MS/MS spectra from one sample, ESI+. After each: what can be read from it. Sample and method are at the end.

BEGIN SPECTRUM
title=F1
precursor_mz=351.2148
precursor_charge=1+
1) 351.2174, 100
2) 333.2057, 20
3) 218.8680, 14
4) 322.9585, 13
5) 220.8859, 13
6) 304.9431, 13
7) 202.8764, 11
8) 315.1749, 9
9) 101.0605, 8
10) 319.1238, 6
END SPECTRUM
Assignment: Best ion formula, uncertain: C20H31O5+. The spectrum may be mixed. Observed at 11.7 min. CE 32.

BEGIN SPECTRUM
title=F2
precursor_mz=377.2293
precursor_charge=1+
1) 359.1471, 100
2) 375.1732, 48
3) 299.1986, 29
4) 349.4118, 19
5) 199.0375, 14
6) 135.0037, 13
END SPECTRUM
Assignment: Best ion formula, uncertain: C20H34NaO5+. Another ion of the same compound would help confirm this. Observed at 11.7 min. CE 32.

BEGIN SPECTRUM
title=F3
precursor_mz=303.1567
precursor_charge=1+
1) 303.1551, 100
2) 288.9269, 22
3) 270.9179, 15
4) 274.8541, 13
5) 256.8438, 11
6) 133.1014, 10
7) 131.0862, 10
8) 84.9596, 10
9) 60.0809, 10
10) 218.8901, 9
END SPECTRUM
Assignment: Low-mass fragments fit 133.1014 C10H13+, 131.0862 C10H11+, 60.0809 C3H10N+. Formula: undetermined. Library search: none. The spectrum may be mixed. Observed at 11.7 min. CE 32.

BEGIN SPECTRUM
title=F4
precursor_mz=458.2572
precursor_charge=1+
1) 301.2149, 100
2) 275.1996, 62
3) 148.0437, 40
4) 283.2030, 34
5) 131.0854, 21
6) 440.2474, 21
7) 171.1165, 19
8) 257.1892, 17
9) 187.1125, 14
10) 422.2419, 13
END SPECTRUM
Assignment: Likely formula C23H39NO6S ([M+H]+, ion C23H40NO6S+). Observed at 11.7 min. CE 32.

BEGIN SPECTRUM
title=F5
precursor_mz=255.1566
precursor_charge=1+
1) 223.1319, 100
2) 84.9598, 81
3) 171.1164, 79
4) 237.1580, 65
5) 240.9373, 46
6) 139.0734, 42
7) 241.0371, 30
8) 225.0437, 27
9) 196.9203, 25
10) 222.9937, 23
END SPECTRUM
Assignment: Formula: undetermined. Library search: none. Observed at 11.6 min. CE 32.

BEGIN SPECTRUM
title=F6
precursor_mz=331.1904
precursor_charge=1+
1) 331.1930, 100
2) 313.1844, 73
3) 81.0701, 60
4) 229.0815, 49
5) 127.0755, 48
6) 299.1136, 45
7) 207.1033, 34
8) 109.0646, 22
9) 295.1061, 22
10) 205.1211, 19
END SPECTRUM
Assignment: Low-mass fragments fit 127.0755 C7H11O2+, 109.0646 C7H9O+, 81.0701 C6H9+. Formula: undetermined. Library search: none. Observed at 11.7 min. CE 32.

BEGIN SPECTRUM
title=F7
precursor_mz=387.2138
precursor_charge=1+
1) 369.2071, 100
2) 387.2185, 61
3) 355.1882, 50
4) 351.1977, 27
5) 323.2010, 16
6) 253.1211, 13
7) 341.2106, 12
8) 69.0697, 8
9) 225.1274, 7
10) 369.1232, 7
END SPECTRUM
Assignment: Precursor loses CH4O to 355.1882. Low-mass fragments fit 69.0697 C5H9+. Formula: undetermined. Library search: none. Observed at 11.6 min. CE 32.

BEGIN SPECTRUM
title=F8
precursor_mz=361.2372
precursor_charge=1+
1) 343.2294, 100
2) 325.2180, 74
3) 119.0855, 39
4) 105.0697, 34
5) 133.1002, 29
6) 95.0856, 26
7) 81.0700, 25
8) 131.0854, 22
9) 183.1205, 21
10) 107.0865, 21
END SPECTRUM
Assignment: Composition C22H33O4+; not identified further. A better scan would help confirm this. Observed at 11.6 min. CE 32.

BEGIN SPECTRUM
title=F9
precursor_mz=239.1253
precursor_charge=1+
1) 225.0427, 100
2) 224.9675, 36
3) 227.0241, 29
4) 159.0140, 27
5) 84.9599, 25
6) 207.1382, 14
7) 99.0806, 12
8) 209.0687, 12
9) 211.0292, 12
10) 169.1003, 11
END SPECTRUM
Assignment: Likely siloxane background ion. Estimated probability 0.95. The spectrum may be mixed. Observed at 11.6 min. CE 32.

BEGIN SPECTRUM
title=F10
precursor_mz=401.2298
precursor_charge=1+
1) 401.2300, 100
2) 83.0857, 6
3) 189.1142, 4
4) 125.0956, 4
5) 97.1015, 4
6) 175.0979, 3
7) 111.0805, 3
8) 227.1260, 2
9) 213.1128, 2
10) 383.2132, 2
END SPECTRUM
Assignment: Best ion formula, uncertain: C22H34NaO5+. A better scan would help confirm this. Estimated probability 0.75. Observed at 11.6 min. CE 32.
Ranked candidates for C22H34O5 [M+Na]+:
  8-iso-16-cyclohexyl-tetranor Prostaglandin E2, O=C(O)CCCC=CCC1C(=O)CC(O)C1C=CC(O)CC1CCCCC1, p=0.09
  CC(C)=CCCC(C)(O)C=CC1C(O)CC(=O)C1CC=CCCCC(=O)O, p=0.03
  something else, p=0.88
Peak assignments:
  m/z 401.2300 C22H34NaO5+ precursor
  m/z 227.1260 C10H20NaO4+
  m/z 213.1128 C11H17O4+
  m/z 125.0956 C8H13O+
  m/z 111.0805 C7H11O+
  m/z 97.1015 C7H13+
  m/z 83.0857 C6H11+

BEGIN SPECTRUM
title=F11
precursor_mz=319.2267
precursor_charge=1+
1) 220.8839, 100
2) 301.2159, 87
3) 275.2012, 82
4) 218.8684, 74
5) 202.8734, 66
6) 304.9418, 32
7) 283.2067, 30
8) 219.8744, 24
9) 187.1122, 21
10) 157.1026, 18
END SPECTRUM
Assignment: Precursor loses H2O to 301.2159, 2 H2O to 283.2067. Formula: undetermined. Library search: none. Observed at 11.7 min. CE 32.

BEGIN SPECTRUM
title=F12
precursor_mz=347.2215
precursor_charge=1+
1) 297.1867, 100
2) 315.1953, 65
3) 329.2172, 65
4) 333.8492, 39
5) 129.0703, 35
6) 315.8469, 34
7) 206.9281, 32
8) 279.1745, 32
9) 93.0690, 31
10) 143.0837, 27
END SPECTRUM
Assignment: Composition C21H31O4+; not identified further. Observed at 11.6 min. CE 32.

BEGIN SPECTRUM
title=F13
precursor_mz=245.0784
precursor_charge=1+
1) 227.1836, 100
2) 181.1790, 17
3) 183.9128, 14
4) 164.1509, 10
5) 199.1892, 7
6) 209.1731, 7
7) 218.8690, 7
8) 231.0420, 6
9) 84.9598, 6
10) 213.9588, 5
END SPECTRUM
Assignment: Composition C12H14NaO4+; not identified further. Another ion of the same compound would help confirm this. Some main peaks are unassigned, so the spectrum may be mixed. The spectrum may be mixed. Observed at 11.7 min. CE 32.

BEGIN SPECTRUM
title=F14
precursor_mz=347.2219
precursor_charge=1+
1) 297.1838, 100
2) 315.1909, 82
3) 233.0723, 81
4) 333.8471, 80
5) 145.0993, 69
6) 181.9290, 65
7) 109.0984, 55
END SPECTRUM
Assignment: Best ion formula, uncertain: C21H31O4+. Some main peaks are unassigned, so the spectrum may be mixed. Observed at 11.7 min. CE 32.

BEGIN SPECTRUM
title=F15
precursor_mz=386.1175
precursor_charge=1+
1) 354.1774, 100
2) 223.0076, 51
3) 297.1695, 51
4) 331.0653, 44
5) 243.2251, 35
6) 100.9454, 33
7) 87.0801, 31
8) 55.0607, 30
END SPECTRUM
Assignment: Reads as iron adduct ion (FeC17H29NO3Cl+). A better scan would help confirm this. Estimated probability 0.77. Observed at 11.7 min. CE 32.

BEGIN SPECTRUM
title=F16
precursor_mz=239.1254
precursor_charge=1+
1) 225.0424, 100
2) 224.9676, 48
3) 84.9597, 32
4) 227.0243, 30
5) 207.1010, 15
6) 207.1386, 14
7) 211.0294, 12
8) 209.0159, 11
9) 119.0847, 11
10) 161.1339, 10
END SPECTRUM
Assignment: Likely siloxane background ion. Estimated probability 0.95. The spectrum may be mixed. Observed at 11.7 min. CE 32.

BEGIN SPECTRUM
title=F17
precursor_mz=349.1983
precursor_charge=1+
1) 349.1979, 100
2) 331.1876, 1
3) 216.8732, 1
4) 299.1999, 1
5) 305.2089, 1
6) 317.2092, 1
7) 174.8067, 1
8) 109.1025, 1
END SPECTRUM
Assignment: Best ion formula, uncertain: C18H30NaO5+. Observed at 11.6 min. CE 32.

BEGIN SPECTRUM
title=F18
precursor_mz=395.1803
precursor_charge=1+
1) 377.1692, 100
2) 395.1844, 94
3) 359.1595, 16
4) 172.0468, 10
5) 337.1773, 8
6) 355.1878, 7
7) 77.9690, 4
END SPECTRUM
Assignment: Precursor loses H2O to 377.1692, 2 H2O to 359.1595. Formula: undetermined. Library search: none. Observed at 11.7 min. CE 32.

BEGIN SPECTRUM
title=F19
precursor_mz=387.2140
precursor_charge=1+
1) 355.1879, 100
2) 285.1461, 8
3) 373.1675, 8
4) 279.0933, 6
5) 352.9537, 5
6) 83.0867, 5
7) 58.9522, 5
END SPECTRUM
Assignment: Likely formula C21H32O5 ([M+Na]+, ion C21H32NaO5+). Estimated probability 0.70. Observed at 11.7 min. CE 32.
Peak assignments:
  m/z 355.1879 C20H28NaO4+ (CH4O lost)
  m/z 285.1461 C16H22NaO3+

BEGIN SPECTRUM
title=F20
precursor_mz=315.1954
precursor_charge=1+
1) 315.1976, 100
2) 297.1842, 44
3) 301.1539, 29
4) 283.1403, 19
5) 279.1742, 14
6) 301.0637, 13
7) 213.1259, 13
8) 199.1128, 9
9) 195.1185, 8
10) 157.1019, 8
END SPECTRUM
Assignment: Composition C20H27O3+; not identified further. A better scan would help confirm this. Estimated probability 0.98. Observed at 11.7 min. CE 32.
Peak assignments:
  m/z 315.1976 C20H27O3+ precursor
  m/z 297.1842 C20H25O2+ (H2O lost)
  m/z 279.1742 C20H23O+ (2 H2O lost)
  m/z 199.1128 C14H15O+
  m/z 157.1019 C12H13+

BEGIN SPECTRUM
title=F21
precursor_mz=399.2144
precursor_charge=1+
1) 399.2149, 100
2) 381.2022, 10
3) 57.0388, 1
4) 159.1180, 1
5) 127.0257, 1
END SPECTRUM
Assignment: Best ion formula, uncertain: C22H32NaO5+. Observed at 11.6 min. CE 32.

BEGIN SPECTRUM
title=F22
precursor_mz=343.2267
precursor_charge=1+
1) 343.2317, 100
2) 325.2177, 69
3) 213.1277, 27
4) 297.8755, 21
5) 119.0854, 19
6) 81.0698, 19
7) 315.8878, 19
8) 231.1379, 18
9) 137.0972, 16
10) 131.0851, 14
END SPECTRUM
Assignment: Low-mass fragments fit 131.0851 C10H11+, 119.0854 C9H11+, 81.0698 C6H9+. Formula: undetermined. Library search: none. Observed at 11.7 min. CE 32.

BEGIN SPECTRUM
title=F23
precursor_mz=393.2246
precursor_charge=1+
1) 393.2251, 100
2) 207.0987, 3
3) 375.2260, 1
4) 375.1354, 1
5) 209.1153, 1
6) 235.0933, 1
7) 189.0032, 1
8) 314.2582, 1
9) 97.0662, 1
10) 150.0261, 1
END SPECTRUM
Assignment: Likely formula C20H34O6 ([M+Na]+, ion C20H34NaO6+). Observed at 11.6 min. CE 32.

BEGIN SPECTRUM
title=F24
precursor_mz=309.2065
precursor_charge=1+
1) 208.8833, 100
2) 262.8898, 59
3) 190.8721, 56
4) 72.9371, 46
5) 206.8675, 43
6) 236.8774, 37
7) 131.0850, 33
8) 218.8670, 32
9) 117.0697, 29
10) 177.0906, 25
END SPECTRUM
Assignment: Low-mass fragments fit 117.0697 C9H9+. Formula: undetermined. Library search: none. The spectrum may be mixed. Observed at 11.7 min. CE 32.

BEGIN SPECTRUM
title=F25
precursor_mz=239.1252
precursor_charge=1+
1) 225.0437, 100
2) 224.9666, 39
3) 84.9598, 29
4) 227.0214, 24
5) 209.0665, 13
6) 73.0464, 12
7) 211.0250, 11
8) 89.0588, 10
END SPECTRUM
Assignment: Likely siloxane background ion. Estimated probability 0.95. The spectrum may be mixed. Observed at 11.6 min. CE 32.

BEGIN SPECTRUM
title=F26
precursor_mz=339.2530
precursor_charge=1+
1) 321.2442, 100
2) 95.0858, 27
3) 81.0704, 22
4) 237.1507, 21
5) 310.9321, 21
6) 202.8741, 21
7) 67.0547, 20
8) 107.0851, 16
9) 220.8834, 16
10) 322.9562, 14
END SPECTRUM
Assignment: Likely formula C20H34O4 ([M+H]+, ion C20H35O4+). Observed at 11.7 min. CE 32.

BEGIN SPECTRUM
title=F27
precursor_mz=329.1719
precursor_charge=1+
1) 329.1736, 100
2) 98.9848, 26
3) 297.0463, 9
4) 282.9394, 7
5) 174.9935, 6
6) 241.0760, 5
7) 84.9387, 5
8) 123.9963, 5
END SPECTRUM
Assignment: Best ion formula, uncertain: C18H26NaO4+. A better scan would help confirm this. Observed at 11.6 min. CE 32.

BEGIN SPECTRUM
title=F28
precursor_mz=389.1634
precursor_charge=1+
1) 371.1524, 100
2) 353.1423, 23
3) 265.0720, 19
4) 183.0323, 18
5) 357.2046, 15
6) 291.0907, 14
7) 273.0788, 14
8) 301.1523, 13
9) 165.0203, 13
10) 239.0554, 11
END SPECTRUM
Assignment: Likely metal adduct ion. Estimated probability 0.59. Observed at 11.6 min. CE 32.

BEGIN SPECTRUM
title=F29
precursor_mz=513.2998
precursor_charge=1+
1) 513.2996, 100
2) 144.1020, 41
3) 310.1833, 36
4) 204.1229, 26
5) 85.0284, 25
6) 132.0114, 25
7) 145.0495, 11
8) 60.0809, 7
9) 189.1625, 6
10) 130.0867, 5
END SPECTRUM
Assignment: Low-mass fragments fit 145.0495 C6H9O4+, 144.1020 C7H14NO2+, 130.0867 C6H12NO2+, 85.0284 C4H5O2+, 60.0809 C3H10N+. Commonly read as 85.0284 (the acylcarnitine marker), though other structures fit. Candidate ion formulas, none certain: C26H45N2O6S+, score 0.45. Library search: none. Observed at 11.7 min. CE 32.

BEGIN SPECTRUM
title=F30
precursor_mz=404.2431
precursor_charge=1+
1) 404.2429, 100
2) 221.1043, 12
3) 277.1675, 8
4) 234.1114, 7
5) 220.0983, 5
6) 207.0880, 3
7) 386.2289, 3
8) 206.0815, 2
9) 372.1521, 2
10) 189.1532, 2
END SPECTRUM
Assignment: Best ion formula, uncertain: C23H34NO5+. Another ion of the same compound would help confirm this. Estimated probability 0.88. Observed at 11.7 min. CE 32.
Peak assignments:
  m/z 404.2429 C23H34NO5+ precursor
  m/z 277.1675 C16H23NO3+•
  m/z 221.1043 C12H15NO3+•
  m/z 206.0815 C11H12NO3+

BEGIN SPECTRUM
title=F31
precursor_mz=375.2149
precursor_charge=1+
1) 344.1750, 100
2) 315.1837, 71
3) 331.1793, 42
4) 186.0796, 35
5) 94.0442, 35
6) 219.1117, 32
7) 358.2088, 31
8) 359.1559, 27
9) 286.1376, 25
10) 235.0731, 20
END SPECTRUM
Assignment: Composition C20H32NaO5+; not identified further. A better scan would help confirm this. Some main peaks are unassigned, so the spectrum may be mixed. Observed at 11.6 min. CE 32.

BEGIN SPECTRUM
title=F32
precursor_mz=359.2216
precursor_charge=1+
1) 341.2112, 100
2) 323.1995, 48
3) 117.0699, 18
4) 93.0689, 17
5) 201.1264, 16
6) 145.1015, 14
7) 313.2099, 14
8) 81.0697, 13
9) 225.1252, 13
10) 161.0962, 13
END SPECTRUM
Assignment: Precursor loses H2O to 341.2112. Low-mass fragments fit 145.1015 C11H13+, 117.0699 C9H9+, 81.0697 C6H9+. Formula: undetermined. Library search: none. Observed at 11.6 min. CE 32.

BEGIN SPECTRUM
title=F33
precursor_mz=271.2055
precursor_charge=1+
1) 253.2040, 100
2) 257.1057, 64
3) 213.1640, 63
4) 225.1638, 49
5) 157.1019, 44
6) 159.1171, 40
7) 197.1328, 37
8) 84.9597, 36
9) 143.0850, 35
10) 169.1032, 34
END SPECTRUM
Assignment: Precursor loses C2H6O to 225.1638. Low-mass fragments fit 159.1171 C12H15+, 157.1019 C12H13+, 143.0850 C11H11+. Formula: undetermined. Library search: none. Observed at 11.7 min. CE 32.

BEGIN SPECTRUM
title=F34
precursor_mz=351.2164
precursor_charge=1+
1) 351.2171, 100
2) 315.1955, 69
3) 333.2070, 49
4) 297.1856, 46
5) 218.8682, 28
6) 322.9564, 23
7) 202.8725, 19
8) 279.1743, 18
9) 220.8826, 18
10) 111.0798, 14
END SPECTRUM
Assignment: Likely formula C20H30O5 ([M+H]+, ion C20H31O5+). Estimated probability 0.75. Observed at 11.6 min. CE 32.
Ranked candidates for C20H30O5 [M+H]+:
  19-hydroxy-PGB2, CC(O)CCCC(O)C=CC1=C(CC=CCCCC(=O)O)C(=O)CC1, p=0.12
  something else, p=0.88
Peak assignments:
  m/z 351.2171 C20H31O5+ precursor
  m/z 333.2070 C20H29O4+ (H2O lost)
  m/z 315.1955 C20H27O3+ (2 H2O lost)
  m/z 297.1856 C20H25O2+ (3 H2O lost)
  m/z 279.1743 C20H23O+ (H8O4 lost)
  m/z 111.0798 C7H11O+

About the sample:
MS platform: Thermo Q Exactive HF-X Orbitrap
Run type: pooled QC
Sample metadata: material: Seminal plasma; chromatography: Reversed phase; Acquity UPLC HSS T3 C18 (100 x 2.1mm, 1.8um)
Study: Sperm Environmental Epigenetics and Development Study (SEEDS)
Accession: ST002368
